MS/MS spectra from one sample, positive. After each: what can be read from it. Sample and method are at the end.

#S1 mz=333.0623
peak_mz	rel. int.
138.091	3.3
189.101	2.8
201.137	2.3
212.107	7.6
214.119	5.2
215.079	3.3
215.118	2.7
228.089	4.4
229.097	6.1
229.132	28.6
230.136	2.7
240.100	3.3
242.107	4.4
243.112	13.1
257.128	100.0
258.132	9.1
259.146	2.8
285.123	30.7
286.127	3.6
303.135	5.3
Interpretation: The ion is C12H14N4NaO4S+. Another ion of the same compound would help confirm this. Some main peaks are unassigned, so the spectrum may be mixed. It comes off at 234 s.

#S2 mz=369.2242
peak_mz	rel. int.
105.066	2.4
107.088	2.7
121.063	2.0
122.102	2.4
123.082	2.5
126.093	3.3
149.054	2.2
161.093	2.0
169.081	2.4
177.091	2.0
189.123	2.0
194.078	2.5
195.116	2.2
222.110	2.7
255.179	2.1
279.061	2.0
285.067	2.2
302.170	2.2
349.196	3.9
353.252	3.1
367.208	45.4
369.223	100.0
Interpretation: Best ion formula, uncertain: C18H34NaO6+. This scan alone may not settle the call. It comes off at 234 s.

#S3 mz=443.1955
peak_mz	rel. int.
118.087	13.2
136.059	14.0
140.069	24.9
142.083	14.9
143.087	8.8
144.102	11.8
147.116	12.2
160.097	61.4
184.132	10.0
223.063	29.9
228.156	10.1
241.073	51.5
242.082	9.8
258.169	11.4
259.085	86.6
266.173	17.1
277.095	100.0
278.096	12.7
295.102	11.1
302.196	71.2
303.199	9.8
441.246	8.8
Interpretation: By mass alone: 147.116 C11H15+, 144.102 C7H14NO2+. Formula: undetermined. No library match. It comes off at 241 s.

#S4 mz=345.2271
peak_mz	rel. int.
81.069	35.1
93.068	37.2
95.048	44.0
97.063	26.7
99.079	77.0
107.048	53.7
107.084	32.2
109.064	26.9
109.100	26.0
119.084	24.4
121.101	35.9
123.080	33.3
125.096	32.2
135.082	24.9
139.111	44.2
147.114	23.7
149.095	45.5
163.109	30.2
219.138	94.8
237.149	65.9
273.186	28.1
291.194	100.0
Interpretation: C18H33O6+; most likely C18H32O6 as [M+H]+. No structure assigned. It comes off at 242 s.
Chance of each structure for C18H32O6 [M+H]+: delta14-9-PhytoF, CCC(O)C=CC(O)C1CC(O)C(CCCCCCCC(=O)O)O1: 0.07; FA 18:2+4O, CCC(O)C1CC(O)C(C=CC(O)CCCCCCCC(=O)O)O1: 0.05; delta14-10-PhytoF, CCC(O)C=CC1OC(C(O)CCCCCCCC(=O)O)CC1O: 0.04; other: 0.84
Annotated peaks: m/z 291.194 C18H27O3+ loss of 3 H2O; m/z 149.095 C10H13O+; m/z 139.111 C9H15O+; m/z 125.096 C8H13O+; m/z 123.080 C8H11O+; m/z 121.101 C9H13+; m/z 119.084 C9H11+; m/z 109.100 C8H13+; m/z 109.064 C7H9O+; m/z 107.084 C8H11+; m/z 107.048 C7H7O+; m/z 99.079 C6H11O+; m/z 97.063 C6H9O+; m/z 95.048 C6H7O+; m/z 93.068 C7H9+; m/z 81.069 C6H9+

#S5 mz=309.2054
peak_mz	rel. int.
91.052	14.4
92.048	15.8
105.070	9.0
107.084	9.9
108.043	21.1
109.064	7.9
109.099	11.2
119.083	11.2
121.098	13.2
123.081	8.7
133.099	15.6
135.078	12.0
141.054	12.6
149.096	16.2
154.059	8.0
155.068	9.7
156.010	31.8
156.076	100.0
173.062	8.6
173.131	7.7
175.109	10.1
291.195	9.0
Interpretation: Best ion formula, uncertain: C18H29O4+. This scan alone may not settle the call. It comes off at 243 s.
Annotated peaks: m/z 291.195 C18H27O3+ loss of H2O; m/z 175.109 C12H15O+; m/z 173.131 C13H17+; m/z 149.096 C10H13O+; m/z 141.054 C7H9O3+; m/z 135.078 C9H11O+; m/z 133.099 C10H13+; m/z 123.081 C8H11O+; m/z 109.099 C8H13+; m/z 109.064 C7H9O+; m/z 107.084 C8H11+; m/z 105.070 C8H9+

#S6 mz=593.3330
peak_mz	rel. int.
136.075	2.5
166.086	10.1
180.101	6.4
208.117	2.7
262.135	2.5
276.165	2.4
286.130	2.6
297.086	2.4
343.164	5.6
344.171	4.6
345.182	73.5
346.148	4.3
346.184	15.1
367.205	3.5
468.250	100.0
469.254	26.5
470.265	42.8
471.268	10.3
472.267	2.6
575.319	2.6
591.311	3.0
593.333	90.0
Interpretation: [M+H]+ of C33H44N4O6; best candidate, uncertain: Urobilinogen, CCC1=C(C)C(Cc2[nH]c(Cc3[nH]c(CC4NC(=O)C(C)=C4CC)c(C)c3CCC(=O)O)c(CCC(=O)O)c2C)NC1=O. Class: Tetrapyrroles and derivatives. It comes off at 247 s.
Chance of each structure for C33H44N4O6 [M+H]+: Urobilinogen, CCC1=C(C)C(Cc2[nH]c(Cc3[nH]c(CC4NC(=O)C(C)=C4CC)c(C)c3CCC(=O)O)c(CCC(=O)O)c2C)NC1=O: 0.58; CCC=C(C)C(Cc1[nH]c(C=C2N=C(CC3NC(=O)C(C)=C3CC)C(C)=C2CCC(=O)O)c(CCC(=O)O)c1C)NC=O: 0.04; CCC1=C(C)C(Cc2[nH]c(Cc3[nH]c(CC4NC(=O)C(CC)=C4C)c(C)c3CCC(=O)O)c(CCC(=O)O)c2C)NC1=O: 0.04; other: 0.34
Annotated peaks: m/z 593.333 C33H45N4O6+ precursor; m/z 468.250 C31H34NO3+; m/z 345.182 C24H25O2+; m/z 180.101 C10H14NO2+; m/z 166.086 C9H12NO2+

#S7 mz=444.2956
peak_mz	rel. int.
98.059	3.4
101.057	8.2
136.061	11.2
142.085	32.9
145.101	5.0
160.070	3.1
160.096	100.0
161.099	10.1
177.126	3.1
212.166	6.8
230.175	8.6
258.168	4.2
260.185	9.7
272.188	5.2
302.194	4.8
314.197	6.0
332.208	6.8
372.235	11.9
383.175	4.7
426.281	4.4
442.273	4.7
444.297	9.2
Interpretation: The ion is C23H42NO7+. This scan alone may not settle the call. It comes off at 249 s.
Annotated peaks: m/z 444.297 C23H42NO7+ precursor; m/z 426.281 C23H40NO6+ loss of H2O; m/z 372.235 C19H34NO6+ loss of C4H8O; m/z 302.194 C15H28NO5+; m/z 260.185 C13H26NO4+; m/z 258.168 C13H24NO4+; m/z 230.175 C12H24NO3+; m/z 160.096 C7H14NO3+; m/z 145.101 C11H13+; m/z 142.085 C7H12NO2+

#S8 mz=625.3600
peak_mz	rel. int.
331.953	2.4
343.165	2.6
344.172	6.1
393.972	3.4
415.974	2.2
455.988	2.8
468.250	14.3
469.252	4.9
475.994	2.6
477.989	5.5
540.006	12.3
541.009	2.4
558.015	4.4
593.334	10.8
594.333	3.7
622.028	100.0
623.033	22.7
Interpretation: The ion is C34H49N4O7+. This scan alone may not settle the call. Some main peaks are unassigned, so the spectrum may be mixed. It comes off at 250 s.

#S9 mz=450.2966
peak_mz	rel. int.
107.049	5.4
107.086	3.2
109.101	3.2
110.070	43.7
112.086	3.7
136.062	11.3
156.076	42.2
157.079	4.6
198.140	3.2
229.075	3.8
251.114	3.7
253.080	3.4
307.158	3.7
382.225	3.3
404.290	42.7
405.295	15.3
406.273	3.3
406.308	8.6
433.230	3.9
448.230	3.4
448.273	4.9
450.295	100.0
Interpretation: C24H40N3O5+; most likely C24H39N3O5 as [M+H]+. No structure assigned. This scan alone may not settle the call. It comes off at 252 s.
Annotated peaks: m/z 450.295 C24H40N3O5+ precursor; m/z 404.290 C23H38N3O3+ loss of CH2O2; m/z 253.080 C11H13N2O5+; m/z 229.075 C16H9N2+; m/z 156.076 C6H10N3O2+; m/z 112.086 C5H10N3+; m/z 110.070 C5H8N3+; m/z 109.101 C8H13+; m/z 107.049 C7H7O+

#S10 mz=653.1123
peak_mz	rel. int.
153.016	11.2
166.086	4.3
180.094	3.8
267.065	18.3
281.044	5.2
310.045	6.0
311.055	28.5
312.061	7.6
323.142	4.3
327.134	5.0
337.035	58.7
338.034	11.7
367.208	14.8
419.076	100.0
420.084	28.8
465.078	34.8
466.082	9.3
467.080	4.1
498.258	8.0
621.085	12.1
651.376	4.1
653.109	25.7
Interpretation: Precursor loses CH4O to 621.085. Ranked ion formulas (unconfirmed): C31H25O16+ (86% of fragment height). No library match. It comes off at 253 s.

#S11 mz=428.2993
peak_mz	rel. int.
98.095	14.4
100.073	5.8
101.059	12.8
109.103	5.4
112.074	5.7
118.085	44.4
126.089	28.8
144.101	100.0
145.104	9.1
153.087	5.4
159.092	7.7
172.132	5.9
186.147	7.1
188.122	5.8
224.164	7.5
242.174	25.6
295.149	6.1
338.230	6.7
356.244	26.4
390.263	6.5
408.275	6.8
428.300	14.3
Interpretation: Best ion formula, uncertain: C23H42NO6+. It comes off at 257 s.
Annotated peaks: m/z 428.300 C23H42NO6+ precursor; m/z 338.230 C19H32NO4+ loss of C4H10O2; m/z 242.174 C13H24NO3+; m/z 224.164 C13H22NO2+; m/z 186.147 C10H20NO2+; m/z 172.132 C9H18NO2+; m/z 144.101 C7H14NO2+; m/z 118.085 C5H12NO2+; m/z 112.074 C6H10NO+; m/z 101.059 C5H9O2+; m/z 98.095 C6H12N+

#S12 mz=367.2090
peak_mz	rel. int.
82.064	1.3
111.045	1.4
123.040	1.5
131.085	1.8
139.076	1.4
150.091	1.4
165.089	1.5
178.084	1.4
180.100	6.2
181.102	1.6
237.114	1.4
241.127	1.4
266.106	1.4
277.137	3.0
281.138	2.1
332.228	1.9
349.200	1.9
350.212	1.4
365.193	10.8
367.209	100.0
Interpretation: Best ion formula, uncertain: C18H32NaO6+. This scan alone may not settle the call. It comes off at 258 s.

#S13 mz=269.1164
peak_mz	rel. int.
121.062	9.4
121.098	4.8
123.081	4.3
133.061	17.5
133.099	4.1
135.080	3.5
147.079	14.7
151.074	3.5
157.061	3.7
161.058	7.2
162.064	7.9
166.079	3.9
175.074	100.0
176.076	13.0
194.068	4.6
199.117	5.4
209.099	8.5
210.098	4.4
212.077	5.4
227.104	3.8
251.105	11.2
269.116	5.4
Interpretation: Best ion formula, uncertain: C17H17O3+. This scan alone may not settle the call. It comes off at 260 s.
Chance of each structure for C17H18O4 [M+H-H2O]+: Diphenolic acid, CC(CCC(=O)O)(c1ccc(O)cc1)c1ccc(O)cc1: 0.19; other: 0.81
Annotated peaks: m/z 269.116 C17H17O3+ precursor; m/z 251.105 C17H15O2+ loss of H2O; m/z 175.074 C11H11O2+ loss of C6H6O; m/z 161.058 C10H9O2+; m/z 147.079 C10H11O+; m/z 133.099 C10H13+; m/z 123.081 C8H11O+

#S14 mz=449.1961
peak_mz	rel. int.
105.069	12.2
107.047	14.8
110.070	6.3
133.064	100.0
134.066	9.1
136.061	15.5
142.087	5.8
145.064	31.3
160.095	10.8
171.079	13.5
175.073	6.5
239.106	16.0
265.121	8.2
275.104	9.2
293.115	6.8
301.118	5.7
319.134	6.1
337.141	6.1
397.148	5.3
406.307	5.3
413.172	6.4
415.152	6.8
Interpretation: C27H29O6+; most likely C27H28O6 as [M+H]+. No structure assigned. It comes off at 263 s.
Annotated peaks: m/z 415.152 C26H23O5+ loss of CH6O; m/z 413.172 C27H25O4+ loss of 2 H2O; m/z 337.141 C21H21O4+; m/z 301.118 C21H17O2+; m/z 293.115 C19H17O3+; m/z 275.104 C19H15O2+; m/z 265.121 C18H17O2+; m/z 239.106 C16H15O2+; m/z 171.079 C12H11O+; m/z 145.064 C10H9O+; m/z 133.064 C9H9O+; m/z 107.047 C7H7O+; m/z 105.069 C8H9+

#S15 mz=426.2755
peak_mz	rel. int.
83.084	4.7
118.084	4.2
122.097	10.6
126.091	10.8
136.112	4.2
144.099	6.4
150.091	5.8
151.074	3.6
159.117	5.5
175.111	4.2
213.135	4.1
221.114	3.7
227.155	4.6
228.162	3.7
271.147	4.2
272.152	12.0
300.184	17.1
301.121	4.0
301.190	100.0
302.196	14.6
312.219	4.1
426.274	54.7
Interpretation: Best ion formula, uncertain: C25H36N3O3+. It comes off at 266 s.
Annotated peaks: m/z 426.274 C25H36N3O3+ precursor; m/z 301.190 C18H25N2O2+; m/z 175.111 C12H15O+; m/z 150.091 C9H12NO+; m/z 136.112 C9H14N+; m/z 126.091 C7H12NO+; m/z 118.084 C5H12NO2+

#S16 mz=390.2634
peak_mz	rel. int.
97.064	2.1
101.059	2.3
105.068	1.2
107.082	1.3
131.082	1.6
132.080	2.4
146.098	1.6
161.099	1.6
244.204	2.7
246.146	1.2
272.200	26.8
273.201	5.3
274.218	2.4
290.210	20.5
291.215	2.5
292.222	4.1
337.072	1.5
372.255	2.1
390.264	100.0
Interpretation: C23H36NO4+; most likely C23H35NO4 as [M+H]+. No structure assigned. It comes off at 269 s.
Annotated peaks: m/z 390.264 C23H36NO4+ precursor; m/z 290.210 C18H28NO2+; m/z 272.200 C18H26NO+; m/z 246.146 C15H20NO2+; m/z 244.204 C17H26N+; m/z 132.080 C9H10N+; m/z 105.068 C8H9+; m/z 101.059 C5H9O2+; m/z 97.064 C6H9O+

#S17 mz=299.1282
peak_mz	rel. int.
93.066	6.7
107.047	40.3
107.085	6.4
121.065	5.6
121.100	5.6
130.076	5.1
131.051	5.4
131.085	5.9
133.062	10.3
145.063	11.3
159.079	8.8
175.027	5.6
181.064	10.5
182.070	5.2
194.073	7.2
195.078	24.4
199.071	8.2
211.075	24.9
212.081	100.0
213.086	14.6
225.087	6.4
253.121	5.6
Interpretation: By mass alone: 131.085 C10H11+, 121.100 C9H13+, 121.065 C8H9O+, 107.085 C8H11+. Formula: undetermined. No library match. It comes off at 279 s.

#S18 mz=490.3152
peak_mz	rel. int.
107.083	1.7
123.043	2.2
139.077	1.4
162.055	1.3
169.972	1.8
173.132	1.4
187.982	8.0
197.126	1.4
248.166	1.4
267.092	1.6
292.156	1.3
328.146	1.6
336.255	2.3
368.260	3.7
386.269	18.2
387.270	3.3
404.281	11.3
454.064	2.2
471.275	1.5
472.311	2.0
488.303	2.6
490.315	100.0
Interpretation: Best ion formula, uncertain: C28H44NO6+. This scan alone may not settle the call. It comes off at 284 s.

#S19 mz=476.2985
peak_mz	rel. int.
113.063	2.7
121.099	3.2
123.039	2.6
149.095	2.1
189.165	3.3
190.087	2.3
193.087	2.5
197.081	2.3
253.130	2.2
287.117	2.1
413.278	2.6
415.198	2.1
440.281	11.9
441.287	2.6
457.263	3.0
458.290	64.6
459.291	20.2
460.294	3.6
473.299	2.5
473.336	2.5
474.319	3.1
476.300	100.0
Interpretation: The ion is C27H42NO6+. This scan alone may not settle the call. It comes off at 285 s.
Annotated peaks: m/z 476.300 C27H42NO6+ precursor; m/z 458.290 C27H40NO5+ loss of H2O

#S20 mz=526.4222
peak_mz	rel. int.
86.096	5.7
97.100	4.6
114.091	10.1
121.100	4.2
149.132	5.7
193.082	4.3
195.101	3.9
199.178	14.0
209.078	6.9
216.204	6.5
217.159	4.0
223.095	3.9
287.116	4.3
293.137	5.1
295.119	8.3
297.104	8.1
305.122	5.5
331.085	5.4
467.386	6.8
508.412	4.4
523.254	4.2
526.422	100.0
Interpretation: Best ion formula, uncertain: C29H56N3O5+. This scan alone may not settle the call. It comes off at 285 s.

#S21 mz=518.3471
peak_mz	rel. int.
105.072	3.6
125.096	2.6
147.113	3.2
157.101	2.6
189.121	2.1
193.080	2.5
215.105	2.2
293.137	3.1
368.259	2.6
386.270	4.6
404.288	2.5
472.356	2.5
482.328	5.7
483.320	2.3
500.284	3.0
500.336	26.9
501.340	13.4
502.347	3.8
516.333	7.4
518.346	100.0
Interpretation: Best ion formula, uncertain: C30H48NO6+. This scan alone may not settle the call. It comes off at 309 s.
Annotated peaks: m/z 518.346 C30H48NO6+ precursor; m/z 500.336 C30H46NO5+ loss of H2O; m/z 368.259 C24H34NO2+; m/z 293.137 C16H21O5+; m/z 215.105 C14H15O2+; m/z 157.101 C12H13+; m/z 125.096 C8H13O+

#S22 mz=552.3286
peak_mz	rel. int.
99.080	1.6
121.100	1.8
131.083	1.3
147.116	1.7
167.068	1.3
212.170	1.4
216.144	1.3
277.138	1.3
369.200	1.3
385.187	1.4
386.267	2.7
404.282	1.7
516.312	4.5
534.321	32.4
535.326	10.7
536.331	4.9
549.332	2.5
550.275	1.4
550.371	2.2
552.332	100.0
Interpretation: Best ion formula, uncertain: C33H46NO6+. It comes off at 310 s.
Annotated peaks: m/z 552.332 C33H46NO6+ precursor; m/z 534.321 C33H44NO5+ loss of H2O; m/z 386.267 C24H36NO3+; m/z 147.116 C11H15+; m/z 131.083 C10H11+; m/z 121.100 C9H13+; m/z 99.080 C6H11O+

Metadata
Sample origin: Ceratotherium simum simum
Acquired on: maXis
Preparation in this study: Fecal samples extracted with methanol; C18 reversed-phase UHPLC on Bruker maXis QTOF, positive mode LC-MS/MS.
Material: feces
Extract: methanol
Method: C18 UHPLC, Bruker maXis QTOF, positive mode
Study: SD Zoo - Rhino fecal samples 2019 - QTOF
